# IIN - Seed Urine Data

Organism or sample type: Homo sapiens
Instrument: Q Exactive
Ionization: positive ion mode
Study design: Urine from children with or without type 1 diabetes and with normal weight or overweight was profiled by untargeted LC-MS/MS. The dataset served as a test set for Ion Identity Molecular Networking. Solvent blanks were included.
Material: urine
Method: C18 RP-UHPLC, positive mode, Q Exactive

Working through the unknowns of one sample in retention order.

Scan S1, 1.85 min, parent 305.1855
picco 84.0809: 2
picco 100.0757: 79 C5H10NO+
picco 114.0662: 15
picco 130.0500: 3
picco 131.0491: 13 C9H7O+ (loss of C8H18N2O2)
picco 149.0598: 5 C9H9O2+ (loss of C8H16N2O)
picco 169.1336: 100 C9H17N2O+ (loss of C8H8O2)
picco 170.1374: 5
picco 175.0787: 8
picco 192.1053: 3
picco 229.0165: 8
picco 289.0368: 6
Annotation: Ion formula probably C17H25N2O3+. Confidence 0.64.

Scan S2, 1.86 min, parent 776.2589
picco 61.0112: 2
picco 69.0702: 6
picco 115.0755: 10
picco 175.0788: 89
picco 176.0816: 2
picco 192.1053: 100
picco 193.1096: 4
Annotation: By mass alone: 115.0755 C6H11O2+, 69.0702 C5H9+. No confident formula. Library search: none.

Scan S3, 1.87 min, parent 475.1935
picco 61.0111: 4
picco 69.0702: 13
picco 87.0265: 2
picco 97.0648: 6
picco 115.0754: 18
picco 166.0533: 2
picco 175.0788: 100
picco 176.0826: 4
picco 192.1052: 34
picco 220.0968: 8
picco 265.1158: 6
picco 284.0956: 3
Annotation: By mass alone: 115.0754 C6H11O2+, 97.0648 C6H9O+, 69.0702 C5H9+. No confident formula. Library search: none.

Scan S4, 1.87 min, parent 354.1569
picco 58.0655: 4
picco 60.0812: 8 C3H10N+
picco 61.0112: 8 C2H5S+
picco 69.0702: 30 C5H9+
picco 73.0649: 4
picco 84.0807: 3
picco 85.0286: 7 C4H5O2+
picco 87.0263: 3
picco 97.0649: 11 C6H9O+
picco 103.0385: 3
picco 115.0755: 36 C6H11O2+
picco 116.0705: 4 C5H10NO2+
picco 120.0808: 4 C8H10N+
picco 128.1069: 2
picco 129.0367: 3
picco 130.0649: 2
picco 137.0594: 3
picco 143.0812: 3
picco 144.1021: 6 C7H14NO2+
picco 151.0391: 81 C8H7O3+
picco 152.0421: 3
picco 161.0917: 3
picco 166.0860: 4 C9H12NO2+ (loss of C5H16O5S)
picco 175.0788: 100 C8H15O2S+ (loss of C6H13NO5)
picco 176.0813: 4
picco 183.0467: 2
picco 201.1011: 2
picco 241.1543: 8
picco 270.1158: 6 C13H20NO3S+ (loss of CH8O4)
picco 318.1369: 9 C14H24NO5S+ (loss of 2 H2O)
picco 336.1474: 26 C14H26NO6S+ (loss of H2O)
picco 354.1549: 41 precursor
Annotation: Likely formula C14H27NO7S ([M+H]+, ion C14H28NO7S+). Confidence 0.71.

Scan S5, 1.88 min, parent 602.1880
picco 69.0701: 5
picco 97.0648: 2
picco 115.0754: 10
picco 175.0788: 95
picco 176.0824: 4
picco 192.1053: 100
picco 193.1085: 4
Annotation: By mass alone: 115.0754 C6H11O2+. Ranked ion formulas (unconfirmed): C30H36NO8S2+ (score 0.47, explains 100%). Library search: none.

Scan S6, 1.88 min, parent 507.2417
picco 61.0400: 3
picco 69.0702: 10 C5H9+
picco 70.0654: 3
picco 86.0964: 2
picco 114.0663: 2
picco 115.0754: 9 C6H11O2+
picco 116.0711: 3
picco 120.0806: 3
picco 129.0655: 3
picco 130.0501: 26 C5H8NO3+
picco 152.0321: 3
picco 169.0587: 4 C5H10N2NaO3+
picco 175.0787: 54
picco 176.0818: 8
picco 177.0735: 2
picco 192.1056: 23
picco 241.0270: 2
picco 243.1331: 3
picco 248.0890: 9 C11H15NNaO4+
picco 265.1158: 100 C11H18N2NaO4+
picco 266.1201: 3
Annotation: Ion formula probably C22H36N4NaO8+. This scan alone may not settle the call. Confidence 0.73.

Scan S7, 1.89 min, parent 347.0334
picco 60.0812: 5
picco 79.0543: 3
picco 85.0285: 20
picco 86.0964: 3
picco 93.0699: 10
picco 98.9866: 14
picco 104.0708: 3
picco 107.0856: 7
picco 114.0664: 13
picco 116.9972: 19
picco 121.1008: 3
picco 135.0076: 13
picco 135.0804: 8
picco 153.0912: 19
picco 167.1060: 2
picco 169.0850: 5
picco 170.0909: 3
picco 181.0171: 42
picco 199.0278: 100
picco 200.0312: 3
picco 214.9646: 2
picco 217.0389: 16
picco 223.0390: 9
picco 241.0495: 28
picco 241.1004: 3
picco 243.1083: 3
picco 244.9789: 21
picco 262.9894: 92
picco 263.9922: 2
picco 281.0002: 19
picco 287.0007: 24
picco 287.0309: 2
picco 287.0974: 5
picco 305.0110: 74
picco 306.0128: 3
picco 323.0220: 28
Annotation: By mass alone: 135.0804 C9H11O+, 107.0856 C8H11+, 93.0699 C7H9+, 85.0285 C4H5O2+, 60.0812 C3H10N+. Often a marker: 85.0285 (the acylcarnitine marker); isomers are possible. No confident formula. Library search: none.

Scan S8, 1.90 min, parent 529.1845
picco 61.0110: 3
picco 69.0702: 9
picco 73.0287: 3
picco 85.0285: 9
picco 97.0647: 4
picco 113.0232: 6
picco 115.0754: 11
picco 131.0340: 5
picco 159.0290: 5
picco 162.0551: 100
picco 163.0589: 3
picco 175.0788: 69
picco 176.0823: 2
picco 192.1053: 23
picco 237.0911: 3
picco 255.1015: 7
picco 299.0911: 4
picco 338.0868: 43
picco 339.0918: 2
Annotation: By mass alone: 115.0754 C6H11O2+, 113.0232 C5H5O3+, 85.0285 C4H5O2+, 69.0702 C5H9+. Ranked ion formulas (unconfirmed): C23H33N2O10S+ (score 0.21, explains 92%). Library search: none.
